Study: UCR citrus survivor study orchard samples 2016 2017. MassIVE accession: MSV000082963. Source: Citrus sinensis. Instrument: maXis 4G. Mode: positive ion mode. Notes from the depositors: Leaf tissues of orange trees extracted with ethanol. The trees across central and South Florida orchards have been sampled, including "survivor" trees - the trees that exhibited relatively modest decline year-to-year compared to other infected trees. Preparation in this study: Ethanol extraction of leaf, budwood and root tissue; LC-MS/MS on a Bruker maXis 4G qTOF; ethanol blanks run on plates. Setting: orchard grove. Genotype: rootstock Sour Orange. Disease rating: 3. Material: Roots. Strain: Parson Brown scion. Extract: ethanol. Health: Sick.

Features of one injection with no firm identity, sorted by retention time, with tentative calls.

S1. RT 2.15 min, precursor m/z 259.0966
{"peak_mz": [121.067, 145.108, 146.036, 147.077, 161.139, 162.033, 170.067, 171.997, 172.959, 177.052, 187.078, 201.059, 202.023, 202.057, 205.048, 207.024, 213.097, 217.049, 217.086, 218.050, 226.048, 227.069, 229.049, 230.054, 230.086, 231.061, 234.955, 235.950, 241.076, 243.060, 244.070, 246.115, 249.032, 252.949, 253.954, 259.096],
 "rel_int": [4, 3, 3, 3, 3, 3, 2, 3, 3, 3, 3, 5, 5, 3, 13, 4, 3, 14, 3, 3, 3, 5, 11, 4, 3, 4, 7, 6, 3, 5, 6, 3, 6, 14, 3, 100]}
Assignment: Composition C15H15O4+; not identified further.

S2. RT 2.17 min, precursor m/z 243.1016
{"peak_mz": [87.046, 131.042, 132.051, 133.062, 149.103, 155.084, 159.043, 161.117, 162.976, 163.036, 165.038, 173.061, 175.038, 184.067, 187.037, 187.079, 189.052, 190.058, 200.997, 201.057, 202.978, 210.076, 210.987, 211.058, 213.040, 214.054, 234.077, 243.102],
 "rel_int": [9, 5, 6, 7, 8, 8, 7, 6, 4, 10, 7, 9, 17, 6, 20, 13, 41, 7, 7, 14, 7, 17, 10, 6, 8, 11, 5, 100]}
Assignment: Composition C15H15O3+; not identified further. Much of the strong signal is not assigned to this ion.

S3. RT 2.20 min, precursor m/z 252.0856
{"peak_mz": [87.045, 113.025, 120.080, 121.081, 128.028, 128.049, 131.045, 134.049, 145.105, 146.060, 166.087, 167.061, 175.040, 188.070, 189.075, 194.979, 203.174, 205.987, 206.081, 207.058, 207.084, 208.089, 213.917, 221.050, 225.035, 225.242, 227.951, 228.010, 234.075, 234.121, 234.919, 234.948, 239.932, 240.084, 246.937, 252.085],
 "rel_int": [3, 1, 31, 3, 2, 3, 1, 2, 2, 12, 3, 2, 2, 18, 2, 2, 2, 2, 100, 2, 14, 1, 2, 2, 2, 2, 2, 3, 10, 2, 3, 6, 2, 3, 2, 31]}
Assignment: Tentatively n-carboxyacetyl-d-phenylalanine, O=C(O)CC(=O)NC(Cc1ccccc1)C(=O)O (C12H13NO5, [M+H]+).
Structure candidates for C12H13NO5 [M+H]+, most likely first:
- n-carboxyacetyl-d-phenylalanine, O=C(O)CC(=O)NC(Cc1ccccc1)C(=O)O: 60%
- something else: 40%
Fragment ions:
- 252.085: C12H14NO5+ precursor
- 234.075: C12H12NO4+
- 206.081: C11H12NO3+
- 188.070: C11H10NO2+
- 146.060: C9H8NO+
- 120.080: C8H10N+

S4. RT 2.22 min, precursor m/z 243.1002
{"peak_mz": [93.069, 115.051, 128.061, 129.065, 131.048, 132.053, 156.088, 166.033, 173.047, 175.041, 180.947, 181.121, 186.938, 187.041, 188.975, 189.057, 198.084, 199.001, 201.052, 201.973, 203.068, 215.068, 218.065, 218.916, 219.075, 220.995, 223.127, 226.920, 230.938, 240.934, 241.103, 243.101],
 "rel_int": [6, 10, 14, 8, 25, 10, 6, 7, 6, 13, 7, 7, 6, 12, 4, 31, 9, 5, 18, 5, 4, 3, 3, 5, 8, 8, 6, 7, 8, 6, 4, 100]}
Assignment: Tentative composition C15H15O3+.

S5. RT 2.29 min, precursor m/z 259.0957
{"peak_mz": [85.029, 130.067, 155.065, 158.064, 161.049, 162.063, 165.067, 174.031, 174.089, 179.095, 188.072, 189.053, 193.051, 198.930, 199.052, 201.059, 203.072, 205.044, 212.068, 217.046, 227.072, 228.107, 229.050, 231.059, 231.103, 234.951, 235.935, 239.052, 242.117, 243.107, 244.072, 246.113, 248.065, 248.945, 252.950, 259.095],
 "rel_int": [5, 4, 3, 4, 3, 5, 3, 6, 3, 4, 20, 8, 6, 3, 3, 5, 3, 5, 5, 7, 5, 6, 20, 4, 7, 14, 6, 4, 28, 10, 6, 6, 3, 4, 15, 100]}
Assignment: Tentative composition C15H15O4+.

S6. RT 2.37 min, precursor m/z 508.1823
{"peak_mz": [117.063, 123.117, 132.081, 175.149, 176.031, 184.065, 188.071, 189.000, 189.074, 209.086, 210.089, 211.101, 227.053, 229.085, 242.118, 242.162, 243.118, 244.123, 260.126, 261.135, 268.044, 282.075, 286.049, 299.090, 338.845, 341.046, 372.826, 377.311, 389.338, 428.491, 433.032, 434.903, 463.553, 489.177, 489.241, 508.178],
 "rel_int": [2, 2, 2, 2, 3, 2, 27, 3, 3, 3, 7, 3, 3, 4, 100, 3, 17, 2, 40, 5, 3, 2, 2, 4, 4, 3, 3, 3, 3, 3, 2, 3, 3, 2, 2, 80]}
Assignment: C24H30NO11+; most likely C24H29NO11 as [M+H]+. No structure assigned. Class: Quinolines and derivatives.
Fragment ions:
- 508.178: C24H30NO11+ precursor
- 261.135: C12H21O6+
- 260.126: C15H18NO3+
- 242.118: C15H16NO2+
- 188.071: C11H10NO2+

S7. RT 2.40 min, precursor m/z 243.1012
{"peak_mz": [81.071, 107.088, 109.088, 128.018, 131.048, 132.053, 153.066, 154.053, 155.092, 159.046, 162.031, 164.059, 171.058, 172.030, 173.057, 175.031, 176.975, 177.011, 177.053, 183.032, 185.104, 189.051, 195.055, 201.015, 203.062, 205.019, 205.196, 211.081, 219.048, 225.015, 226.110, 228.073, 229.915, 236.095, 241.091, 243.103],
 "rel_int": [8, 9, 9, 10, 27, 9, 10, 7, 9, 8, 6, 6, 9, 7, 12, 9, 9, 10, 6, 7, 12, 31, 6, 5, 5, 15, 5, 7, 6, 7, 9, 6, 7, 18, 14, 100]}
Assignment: Composition C15H15O3+; not identified further. This scan alone may not settle the call. Much of the strong signal is not assigned to this ion.

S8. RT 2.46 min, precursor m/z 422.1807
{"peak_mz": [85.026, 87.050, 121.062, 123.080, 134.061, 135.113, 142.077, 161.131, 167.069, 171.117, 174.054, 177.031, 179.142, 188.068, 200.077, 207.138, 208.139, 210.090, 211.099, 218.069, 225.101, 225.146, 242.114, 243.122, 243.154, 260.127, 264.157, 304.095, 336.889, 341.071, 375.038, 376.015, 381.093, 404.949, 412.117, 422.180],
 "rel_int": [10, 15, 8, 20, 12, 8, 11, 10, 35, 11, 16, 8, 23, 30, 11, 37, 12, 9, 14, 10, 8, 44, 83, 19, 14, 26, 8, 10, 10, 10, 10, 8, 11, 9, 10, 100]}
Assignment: C21H28NO8+; most likely C21H27NO8 as [M+H]+. No structure assigned. Class: Quinolines and derivatives. This scan alone may not settle the call.
Fragment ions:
- 422.180: C21H28NO8+ precursor
- 304.095: C19H14NO3+
- 260.127: C15H18NO3+
- 243.122: C12H19O5+
- 210.090: C14H12NO+
- 207.138: C13H19O2+
- 200.077: C5H14NO7+
- 179.142: C12H19O+
- 174.054: C10H8NO2+
- 171.117: C13H15+
- 167.069: C9H11O3+
- 161.131: C12H17+
- 134.061: C8H8NO+
- 123.080: C8H11O+

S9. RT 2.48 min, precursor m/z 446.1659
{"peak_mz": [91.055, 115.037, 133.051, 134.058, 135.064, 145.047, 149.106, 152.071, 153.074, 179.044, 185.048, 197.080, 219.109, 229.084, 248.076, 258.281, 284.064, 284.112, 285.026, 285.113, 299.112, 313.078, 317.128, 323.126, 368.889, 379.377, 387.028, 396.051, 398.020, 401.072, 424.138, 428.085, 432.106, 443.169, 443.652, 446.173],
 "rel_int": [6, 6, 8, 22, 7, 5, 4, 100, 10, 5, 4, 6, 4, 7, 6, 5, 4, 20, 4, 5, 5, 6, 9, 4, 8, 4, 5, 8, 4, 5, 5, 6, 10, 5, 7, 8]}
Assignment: C19H28NO11+; most likely C19H27NO11 as [M+H]+. No structure assigned.
Fragment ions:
- 299.112: C14H19O7+
- 285.026: C11H9O9+
- 284.112: C13H18NO6+
- 248.076: C9H14NO7+
- 229.084: C14H13O3+
- 197.080: C10H13O4+
- 152.071: C8H10NO2+
- 115.037: C5H7O3+
- 91.055: C7H7+

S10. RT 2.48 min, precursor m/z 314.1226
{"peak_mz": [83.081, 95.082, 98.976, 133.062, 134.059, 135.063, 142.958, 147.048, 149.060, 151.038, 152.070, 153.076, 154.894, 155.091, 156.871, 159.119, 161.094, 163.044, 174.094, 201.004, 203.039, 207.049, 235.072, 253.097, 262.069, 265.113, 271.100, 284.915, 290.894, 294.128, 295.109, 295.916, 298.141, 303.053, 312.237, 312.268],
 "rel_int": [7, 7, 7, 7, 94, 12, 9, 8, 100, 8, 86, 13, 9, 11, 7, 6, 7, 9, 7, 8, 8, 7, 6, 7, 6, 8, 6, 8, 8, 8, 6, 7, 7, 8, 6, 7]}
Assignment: Tentative composition C14H20NO7+.
Fragment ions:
- 262.069: C13H12NO5+
- 207.049: C7H11O7+
- 201.004: C7H5O7+
- 152.070: C8H10NO2+
- 151.038: C8H7O3+
- 149.060: C9H9O2+
- 134.059: C8H8NO+

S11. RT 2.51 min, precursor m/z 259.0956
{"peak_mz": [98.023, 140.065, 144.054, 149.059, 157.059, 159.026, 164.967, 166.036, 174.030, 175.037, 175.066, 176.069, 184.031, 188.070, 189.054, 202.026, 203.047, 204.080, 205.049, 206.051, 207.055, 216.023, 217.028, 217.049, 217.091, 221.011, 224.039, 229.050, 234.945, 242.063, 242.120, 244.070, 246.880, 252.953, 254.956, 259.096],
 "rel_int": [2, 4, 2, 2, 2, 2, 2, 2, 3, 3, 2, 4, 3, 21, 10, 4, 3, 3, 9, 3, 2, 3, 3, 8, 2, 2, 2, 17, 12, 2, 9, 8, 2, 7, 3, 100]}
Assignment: Composition C15H15O4+; not identified further. This scan alone may not settle the call.

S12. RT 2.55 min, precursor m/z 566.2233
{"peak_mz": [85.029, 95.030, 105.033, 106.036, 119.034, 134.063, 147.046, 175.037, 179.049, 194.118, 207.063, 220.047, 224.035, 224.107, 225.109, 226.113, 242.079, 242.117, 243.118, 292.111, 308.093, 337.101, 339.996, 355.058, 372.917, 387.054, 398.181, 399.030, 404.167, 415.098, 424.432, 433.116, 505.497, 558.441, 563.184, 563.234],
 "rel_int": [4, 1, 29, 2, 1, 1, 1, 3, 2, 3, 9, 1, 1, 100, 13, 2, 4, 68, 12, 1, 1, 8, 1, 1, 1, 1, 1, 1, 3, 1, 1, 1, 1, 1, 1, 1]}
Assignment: C27H36NO12+; most likely C27H35NO12 as [M+H]+. No structure assigned.
Fragment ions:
- 242.117: C15H16NO2+
- 242.079: C14H12NO3+
- 224.107: C15H14NO+
- 207.063: C11H11O4+
- 105.033: C7H5O+

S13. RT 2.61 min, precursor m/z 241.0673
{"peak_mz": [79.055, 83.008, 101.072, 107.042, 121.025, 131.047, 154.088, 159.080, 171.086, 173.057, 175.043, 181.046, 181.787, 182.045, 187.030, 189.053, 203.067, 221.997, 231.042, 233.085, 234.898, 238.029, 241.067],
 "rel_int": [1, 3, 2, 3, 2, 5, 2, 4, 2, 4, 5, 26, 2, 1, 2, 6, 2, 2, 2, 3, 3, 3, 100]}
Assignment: C9H14NaO6+; most likely C9H14O6 as [M+Na]+. No structure assigned. This scan alone may not settle the call.
Structure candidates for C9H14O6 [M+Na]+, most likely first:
- triacetin, CC(=O)OCC(COC(C)=O)OC(C)=O: 35%
- dimethyl 3-acetyloxypentanedioate, COC(=O)CC(CC(=O)OC)OC(C)=O: 14%
- something else: 51%
Fragment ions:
- 241.067: C9H14NaO6+ precursor
- 181.046: C7H10NaO4+
- 131.047: C7H8NaO+
- 121.025: C5H6NaO2+
- 79.055: C6H7+

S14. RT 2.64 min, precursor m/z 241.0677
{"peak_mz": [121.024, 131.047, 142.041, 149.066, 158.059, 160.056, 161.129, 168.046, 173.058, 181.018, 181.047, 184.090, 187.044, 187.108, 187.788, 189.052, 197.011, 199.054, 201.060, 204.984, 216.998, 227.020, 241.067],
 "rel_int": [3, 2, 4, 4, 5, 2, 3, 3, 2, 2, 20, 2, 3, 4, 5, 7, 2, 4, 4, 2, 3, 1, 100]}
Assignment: Tentative composition C9H14NaO6+. This scan alone may not settle the call.

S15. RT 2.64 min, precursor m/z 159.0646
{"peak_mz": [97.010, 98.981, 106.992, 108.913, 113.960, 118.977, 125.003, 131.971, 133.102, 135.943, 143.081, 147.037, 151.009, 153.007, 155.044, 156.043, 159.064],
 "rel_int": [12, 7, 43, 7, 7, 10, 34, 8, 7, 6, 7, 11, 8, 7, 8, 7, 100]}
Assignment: Tentative composition C7H11O4+. This scan alone may not settle the call.

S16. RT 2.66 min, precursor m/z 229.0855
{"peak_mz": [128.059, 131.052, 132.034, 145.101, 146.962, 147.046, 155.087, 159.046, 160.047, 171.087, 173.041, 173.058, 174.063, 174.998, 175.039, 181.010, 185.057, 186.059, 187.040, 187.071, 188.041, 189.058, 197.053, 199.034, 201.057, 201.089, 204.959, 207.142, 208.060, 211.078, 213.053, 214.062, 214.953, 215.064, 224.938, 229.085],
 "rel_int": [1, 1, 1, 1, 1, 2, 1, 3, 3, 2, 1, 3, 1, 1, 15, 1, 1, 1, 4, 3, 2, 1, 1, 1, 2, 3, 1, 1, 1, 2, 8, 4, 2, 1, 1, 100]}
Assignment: C14H13O3+; most likely C14H12O3 as [M+H]+. No structure assigned. Class: Coumarins and derivatives. This scan alone may not settle the call.
Structure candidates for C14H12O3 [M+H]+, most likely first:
- Seselin, CC1(C)C=Cc2c(ccc3ccc(=O)oc23)O1: 8%
- angenomalin, C=C(C)C1Cc2c(ccc3ccc(=O)oc23)O1: 7%
- something else: 85%
Fragment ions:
- 229.085: C14H13O3+ precursor
- 213.053: C13H9O3+
- 201.089: C13H13O2+
- 175.039: C10H7O3+
- 145.101: C11H13+
